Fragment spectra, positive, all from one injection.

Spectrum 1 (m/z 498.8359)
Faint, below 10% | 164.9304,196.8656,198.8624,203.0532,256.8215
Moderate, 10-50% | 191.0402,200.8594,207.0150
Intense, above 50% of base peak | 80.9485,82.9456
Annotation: Likely inorganic or metal-containing ion. RT 0.3 min.

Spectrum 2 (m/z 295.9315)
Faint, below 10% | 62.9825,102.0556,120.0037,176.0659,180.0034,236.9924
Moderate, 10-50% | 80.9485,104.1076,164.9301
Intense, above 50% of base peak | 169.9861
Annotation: Unassigned. RT 0.3 min.

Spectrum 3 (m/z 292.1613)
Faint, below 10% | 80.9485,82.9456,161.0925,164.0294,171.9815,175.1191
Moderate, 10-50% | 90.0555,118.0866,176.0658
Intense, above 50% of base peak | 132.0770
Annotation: Low-mass fragments fit 90.0555 C3H8NO2+. RT 0.4 min.

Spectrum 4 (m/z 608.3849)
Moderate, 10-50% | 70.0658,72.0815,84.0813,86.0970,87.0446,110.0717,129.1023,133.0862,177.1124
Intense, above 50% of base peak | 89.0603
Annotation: Tentative composition C26H58NO14+. RT 2.3 min.

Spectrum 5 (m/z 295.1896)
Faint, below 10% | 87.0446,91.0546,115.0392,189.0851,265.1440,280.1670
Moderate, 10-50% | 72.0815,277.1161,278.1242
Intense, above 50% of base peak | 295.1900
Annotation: Tentative composition C17H27O4+. RT 2.5 min.

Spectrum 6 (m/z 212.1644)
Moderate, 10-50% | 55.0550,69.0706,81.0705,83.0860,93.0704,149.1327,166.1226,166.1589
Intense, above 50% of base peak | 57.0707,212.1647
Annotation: Precursor loses CH2O2 to 166.1589, C2H6O to 166.1226. The ion is C12H22NO2+. This scan alone may not settle the call. RT 2.6 min.

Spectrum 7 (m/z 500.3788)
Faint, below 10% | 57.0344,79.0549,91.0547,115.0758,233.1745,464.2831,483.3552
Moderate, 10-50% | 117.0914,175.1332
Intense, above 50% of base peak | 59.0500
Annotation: Fragment formulas: 483.3552 C24H51O9+, 175.1332 C9H19O3+, 117.0914 C6H13O2+, 115.0758 C6H11O2+, 59.0500 C3H7O+, 57.0344 C3H5O+. Likely PPG (8), CC(O)COC(C)COC(C)COC(C)COC(C)COC(C)COC(C)COC(C)CO (C24H50O9, [M+NH4]+). Likely class: Organooxygen compounds. RT 2.7 min.
Chance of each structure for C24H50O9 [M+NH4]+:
- PPG (8), CC(O)COC(C)COC(C)COC(C)COC(C)COC(C)COC(C)COC(C)CO (0.71)
- CC(O)COC(C)COC(C)COC(C)COCC(C)OCC(C)OCC(C)OCC(C)O (0.06)
- not listed (0.23)

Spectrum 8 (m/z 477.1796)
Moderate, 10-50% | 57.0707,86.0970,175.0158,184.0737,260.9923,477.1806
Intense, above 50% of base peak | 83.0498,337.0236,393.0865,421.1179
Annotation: Low-mass fragments fit 86.0970 C5H12N+, 83.0498 C5H7O+, 57.0707 C4H9+. RT 3.0 min.

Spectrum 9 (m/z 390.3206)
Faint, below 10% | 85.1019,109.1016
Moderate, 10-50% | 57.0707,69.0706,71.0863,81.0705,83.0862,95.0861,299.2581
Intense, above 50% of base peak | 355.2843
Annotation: Precursor loses C3H9NO2 to 299.2581. Tentatively the lipid MG 18:1;O (C21H40O5, [M+NH4]+). RT 3.1 min.

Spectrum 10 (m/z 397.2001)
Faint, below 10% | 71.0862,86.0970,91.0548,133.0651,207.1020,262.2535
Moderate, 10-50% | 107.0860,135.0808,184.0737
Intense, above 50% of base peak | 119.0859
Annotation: Tentative composition C24H29O5+. RT 3.1 min.

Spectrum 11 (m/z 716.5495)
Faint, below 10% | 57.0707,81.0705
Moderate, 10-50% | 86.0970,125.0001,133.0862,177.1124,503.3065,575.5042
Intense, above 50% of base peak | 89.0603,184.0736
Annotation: Low-mass fragments fit 89.0603 C4H9O2+, 86.0970 C5H12N+, 81.0705 C6H9+, 57.0707 C4H9+. Possible markers: 89.0603 (polyethylene glycol unit). RT 3.2 min.

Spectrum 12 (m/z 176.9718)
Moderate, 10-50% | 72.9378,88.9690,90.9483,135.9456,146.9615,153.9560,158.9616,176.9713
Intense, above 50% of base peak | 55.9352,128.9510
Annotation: Likely inorganic or metal-containing ion. RT 7.5 min.

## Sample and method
Sample origin: Mus musculus
Mass spectrometer: Q Exactive Plus
Latitude and longitude as deposited: 35.19 N, 97.44 W
Extract: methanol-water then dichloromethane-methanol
Treatment: influenza A virus infection
Health: influenza
Material: plasma
Method: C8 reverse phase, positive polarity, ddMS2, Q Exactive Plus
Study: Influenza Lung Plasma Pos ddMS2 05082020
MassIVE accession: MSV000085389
